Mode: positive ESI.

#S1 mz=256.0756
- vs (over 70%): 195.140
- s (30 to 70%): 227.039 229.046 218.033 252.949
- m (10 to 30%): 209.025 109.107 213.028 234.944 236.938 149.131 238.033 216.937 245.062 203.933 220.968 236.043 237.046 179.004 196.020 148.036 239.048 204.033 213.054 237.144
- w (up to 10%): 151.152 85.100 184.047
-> Precursor loses NH3 to 239.048. Low-mass fragments fit 85.100 C6H13+. Eluted at 4.8 min.

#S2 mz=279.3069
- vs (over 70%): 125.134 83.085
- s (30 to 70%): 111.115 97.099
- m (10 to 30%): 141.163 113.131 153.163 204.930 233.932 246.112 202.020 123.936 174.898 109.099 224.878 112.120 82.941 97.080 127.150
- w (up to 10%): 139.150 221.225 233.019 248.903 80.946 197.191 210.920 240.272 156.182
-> Ion formula C20H39+; adduct and structure open. A better scan would help confirm this. Some main peaks are unassigned, so the spectrum may be mixed. Eluted at 11.5 min.

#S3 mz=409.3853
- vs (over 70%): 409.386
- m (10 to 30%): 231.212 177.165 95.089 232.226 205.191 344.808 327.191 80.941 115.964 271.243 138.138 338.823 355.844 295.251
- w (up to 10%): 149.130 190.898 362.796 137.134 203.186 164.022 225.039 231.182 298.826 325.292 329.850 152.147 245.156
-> Low-mass fragments fit 137.134 C10H17+. Eluted at 13.5 min.

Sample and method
Source: Citrus sinensis
MS platform: maXis 4G
Study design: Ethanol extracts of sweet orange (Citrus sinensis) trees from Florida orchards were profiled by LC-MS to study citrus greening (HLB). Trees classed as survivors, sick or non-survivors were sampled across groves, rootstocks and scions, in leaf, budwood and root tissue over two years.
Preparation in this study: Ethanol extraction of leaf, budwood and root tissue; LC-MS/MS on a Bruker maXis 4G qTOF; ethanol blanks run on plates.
Sample: setting: orchard grove; extract: ethanol; disease rating: 1; material: Leaf; genotype: rootstock Swingle; strain: Hamlin scion
Dataset: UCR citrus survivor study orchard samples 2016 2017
